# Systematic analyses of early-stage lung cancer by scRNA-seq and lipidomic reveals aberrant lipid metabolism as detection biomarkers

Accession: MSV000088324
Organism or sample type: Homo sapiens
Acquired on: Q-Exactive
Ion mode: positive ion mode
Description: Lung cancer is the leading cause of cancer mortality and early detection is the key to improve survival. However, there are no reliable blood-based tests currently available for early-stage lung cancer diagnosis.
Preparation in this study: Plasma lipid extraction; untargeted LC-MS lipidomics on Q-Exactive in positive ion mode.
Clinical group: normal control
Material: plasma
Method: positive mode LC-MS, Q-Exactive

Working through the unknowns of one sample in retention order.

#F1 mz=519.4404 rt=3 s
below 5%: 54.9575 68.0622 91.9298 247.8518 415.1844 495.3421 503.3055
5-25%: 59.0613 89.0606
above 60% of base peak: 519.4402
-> The ion is C31H60NaO4+. This ion alone may not settle the call.

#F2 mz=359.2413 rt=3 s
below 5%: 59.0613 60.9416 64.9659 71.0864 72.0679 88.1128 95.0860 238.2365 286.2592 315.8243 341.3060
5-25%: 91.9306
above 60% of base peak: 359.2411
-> The ion is C17H36NaO6+. This ion alone may not settle the call.

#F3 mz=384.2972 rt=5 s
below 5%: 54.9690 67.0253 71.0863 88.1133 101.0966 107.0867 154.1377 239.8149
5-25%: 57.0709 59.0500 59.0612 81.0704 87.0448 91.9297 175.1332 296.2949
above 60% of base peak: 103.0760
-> Likely formula C18H38O7 ([M+NH4]+, ion C18H42NO7+). This scan alone may not settle the call.
Possible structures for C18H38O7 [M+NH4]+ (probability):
  CCCCOCCOCCOCOCOCCOCCOCCCC (in silico): 0.17
  other: 0.83

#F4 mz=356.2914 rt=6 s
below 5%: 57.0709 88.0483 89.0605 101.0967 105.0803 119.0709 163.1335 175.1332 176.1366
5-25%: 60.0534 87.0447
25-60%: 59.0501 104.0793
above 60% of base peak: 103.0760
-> Low-mass fragments fit 87.0447 C4H7O2+, 59.0501 C3H7O+. No formula scored well. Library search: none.

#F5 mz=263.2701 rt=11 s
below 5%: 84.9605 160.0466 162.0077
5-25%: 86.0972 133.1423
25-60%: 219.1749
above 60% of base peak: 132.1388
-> Ion formula probably C14H35N2O2+.

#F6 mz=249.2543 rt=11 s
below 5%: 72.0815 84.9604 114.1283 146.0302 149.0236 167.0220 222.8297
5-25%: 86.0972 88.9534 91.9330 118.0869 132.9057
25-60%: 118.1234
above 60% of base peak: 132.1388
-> Low-mass fragments fit 132.1388 C7H18NO+, 118.1234 C6H16NO+. No formula scored well. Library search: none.

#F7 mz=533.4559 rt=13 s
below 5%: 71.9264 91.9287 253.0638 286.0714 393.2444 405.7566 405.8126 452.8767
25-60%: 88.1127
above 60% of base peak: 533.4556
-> The ion is C32H62NaO4+. This ion alone may not settle the call.

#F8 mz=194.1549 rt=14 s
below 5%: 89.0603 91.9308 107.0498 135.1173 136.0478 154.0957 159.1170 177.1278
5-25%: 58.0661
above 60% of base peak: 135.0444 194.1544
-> Likely formula C12H19NO ([M+H]+, ion C12H20NO+).

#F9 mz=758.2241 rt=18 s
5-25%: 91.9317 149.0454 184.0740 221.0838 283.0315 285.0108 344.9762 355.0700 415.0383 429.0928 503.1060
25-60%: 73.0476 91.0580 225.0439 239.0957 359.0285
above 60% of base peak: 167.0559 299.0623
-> Likely siloxane background ion.

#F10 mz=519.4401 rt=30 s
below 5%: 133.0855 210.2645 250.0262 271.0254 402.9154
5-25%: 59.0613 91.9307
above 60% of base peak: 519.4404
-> The ion is C31H60NaO4+. This ion alone may not settle the call.

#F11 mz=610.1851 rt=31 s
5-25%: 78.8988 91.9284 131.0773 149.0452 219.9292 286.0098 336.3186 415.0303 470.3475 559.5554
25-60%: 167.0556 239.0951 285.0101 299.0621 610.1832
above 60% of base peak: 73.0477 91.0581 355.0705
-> Likely siloxane background ion.

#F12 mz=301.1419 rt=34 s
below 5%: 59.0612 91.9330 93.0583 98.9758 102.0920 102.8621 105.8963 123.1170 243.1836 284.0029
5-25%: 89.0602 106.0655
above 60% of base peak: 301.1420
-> Low-mass fragments fit 123.1170 C9H15+, 106.0655 C7H8N+, 89.0602 C4H9O2+, 59.0612 C2H7N2+. Ranked ion formulas (unconfirmed): C14H17N6O2+ 0.09. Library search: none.

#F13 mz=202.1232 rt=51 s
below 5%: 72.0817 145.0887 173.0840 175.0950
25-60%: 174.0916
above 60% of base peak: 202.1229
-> Neutral losses: C2H4 to 174.0916. Tentatively 6-ethoxy-2,4-dimethylquinoline, CCOc1ccc2nc(C)cc(C)c2c1 (C13H15NO, [M+H]+).
Possible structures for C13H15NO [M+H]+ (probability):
  6-ethoxy-2,4-dimethylquinoline, CCOc1ccc2nc(C)cc(C)c2c1: 0.67
  other: 0.33

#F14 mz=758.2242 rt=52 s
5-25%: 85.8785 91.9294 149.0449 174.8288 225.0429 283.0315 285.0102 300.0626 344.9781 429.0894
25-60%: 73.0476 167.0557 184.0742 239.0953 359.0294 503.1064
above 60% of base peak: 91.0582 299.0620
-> Likely siloxane background ion.

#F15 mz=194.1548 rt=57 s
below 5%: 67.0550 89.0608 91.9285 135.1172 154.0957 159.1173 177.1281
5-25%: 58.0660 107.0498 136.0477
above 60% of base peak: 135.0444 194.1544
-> Likely formula C12H19NO ([M+H]+, ion C12H20NO+).
